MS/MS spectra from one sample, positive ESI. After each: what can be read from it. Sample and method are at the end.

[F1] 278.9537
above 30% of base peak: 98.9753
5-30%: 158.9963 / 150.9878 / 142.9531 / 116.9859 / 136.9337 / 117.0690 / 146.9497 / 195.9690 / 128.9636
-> Reads as inorganic or metal-containing ion. This scan alone may not settle the call. Retention time: 15.9 min.

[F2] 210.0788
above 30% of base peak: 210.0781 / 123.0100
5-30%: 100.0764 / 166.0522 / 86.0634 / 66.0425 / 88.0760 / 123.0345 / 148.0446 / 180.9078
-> Tentatively 3[N-Morpholino]propane sulfonic acid, O=S(=O)(O)CCCN1CCOCC1 (C7H15NO4S, [M+H]+). Likely class: Oxazinanes. Retention time: 0.6 min.
Ranked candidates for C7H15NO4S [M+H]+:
3[N-Morpholino]propane sulfonic acid, O=S(=O)(O)CCCN1CCOCC1 0.62
something else 0.38
Fragment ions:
m/z 88.0760 C4H10NO+ (C3H6O3S lost)
m/z 100.0764 C5H10NO+ (C2H6O3S lost)
m/z 123.0100 C3H7O3S+ (C4H9NO lost)
m/z 166.0522 C5H12NO3S+ (C2H4O lost)
m/z 210.0781 C7H16NO4S+ precursor

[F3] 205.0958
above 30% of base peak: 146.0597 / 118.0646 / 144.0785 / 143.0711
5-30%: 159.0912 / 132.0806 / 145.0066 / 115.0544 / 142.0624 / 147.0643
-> Likely Tryptophan, NC(Cc1c[nH]c2ccccc12)C(=O)O (C11H12N2O2, [M+H]+). Likely class: Indoles and derivatives. This scan alone may not settle the call. Retention time: 1.5 min.
Ranked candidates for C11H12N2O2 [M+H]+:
Tryptophan, NC(Cc1c[nH]c2ccccc12)C(=O)O 0.73
something else 0.27
Fragment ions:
m/z 115.0544 C9H7+ (C2H6N2O2 lost)
m/z 118.0646 C8H8N+ (*c1c[nH]c2ccccc12)
m/z 132.0806 C9H10N+ (*Cc1c[nH]c2ccccc12)
m/z 146.0597 C9H8NO+ (C2H5NO lost)
m/z 159.0912 C10H11N2+ tryptophan immonium

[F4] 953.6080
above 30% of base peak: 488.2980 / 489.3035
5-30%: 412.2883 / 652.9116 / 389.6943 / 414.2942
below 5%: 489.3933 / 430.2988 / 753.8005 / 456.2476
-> Composition C52H86N2NaO12+; not identified further. This scan alone may not settle the call. Retention time: 4.8 min.
Fragment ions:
m/z 412.2883 C19H42NO8+

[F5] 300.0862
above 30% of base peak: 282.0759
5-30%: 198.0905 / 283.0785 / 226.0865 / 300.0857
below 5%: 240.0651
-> Likely formula C16H13NO5 ([M+H]+, ion C16H14NO5+). Retention time: 3.8 min.
Fragment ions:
m/z 198.0905 C13H12NO+ (C3H2O4 lost)
m/z 226.0865 C14H12NO2+ (C2H2O3 lost)
m/z 282.0759 C16H12NO4+ (H2O lost)
m/z 300.0857 C16H14NO5+ precursor

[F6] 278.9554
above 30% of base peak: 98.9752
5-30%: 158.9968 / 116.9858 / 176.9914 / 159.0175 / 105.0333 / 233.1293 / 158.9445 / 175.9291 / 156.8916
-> Reads as inorganic or metal-containing ion. This scan alone may not settle the call. Retention time: 15.1 min.

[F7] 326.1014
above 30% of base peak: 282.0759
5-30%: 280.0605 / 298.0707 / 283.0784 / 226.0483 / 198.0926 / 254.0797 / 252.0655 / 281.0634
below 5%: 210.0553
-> Best ion formula, uncertain: C18H16NO5+. Retention time: 4.5 min.
Fragment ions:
m/z 210.0553 C13H8NO2+ (C5H8O3 lost)
m/z 226.0483 C13H8NO3+ (C5H8O2 lost)
m/z 252.0655 C15H10NO3+ (C3H6O2 lost)
m/z 254.0797 C15H12NO3+ (C3H4O2 lost)
m/z 280.0605 C16H10NO4+ (C2H6O lost)
m/z 282.0759 C16H12NO4+ (C2H4O lost)
m/z 298.0707 C16H12NO5+ (C2H4 lost)

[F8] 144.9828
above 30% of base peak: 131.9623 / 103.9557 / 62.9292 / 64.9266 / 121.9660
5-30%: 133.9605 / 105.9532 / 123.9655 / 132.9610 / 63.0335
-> Reads as inorganic or metal-containing ion. Retention time: 11.8 min.

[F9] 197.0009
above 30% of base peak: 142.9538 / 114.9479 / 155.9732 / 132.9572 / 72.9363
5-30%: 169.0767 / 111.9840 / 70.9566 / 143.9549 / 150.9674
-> Reads as inorganic or metal-containing ion. Retention time: 1.2 min.

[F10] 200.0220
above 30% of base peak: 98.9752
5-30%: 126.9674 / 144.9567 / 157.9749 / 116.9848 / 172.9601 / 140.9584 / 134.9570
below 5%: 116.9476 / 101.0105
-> Reads as inorganic or metal-containing ion. Retention time: 15.2 min.

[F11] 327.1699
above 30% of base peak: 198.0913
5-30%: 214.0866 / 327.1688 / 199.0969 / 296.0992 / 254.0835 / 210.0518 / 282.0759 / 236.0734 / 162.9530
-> Likely formula C19H22N2O3 ([M+H]+, ion C19H23N2O3+). Retention time: 3.1 min.
Fragment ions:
m/z 198.0913 C13H12NO+ (C6H11NO2 lost)
m/z 214.0866 C13H12NO2+ (C6H11NO lost)
m/z 327.1688 C19H23N2O3+ precursor

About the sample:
Mass spectrometer: impact
Medium: SCFM1 artificial sputum medium
Setting: static 24-well plate, 37 C
Time: 72 h
Run type: medium control
Project: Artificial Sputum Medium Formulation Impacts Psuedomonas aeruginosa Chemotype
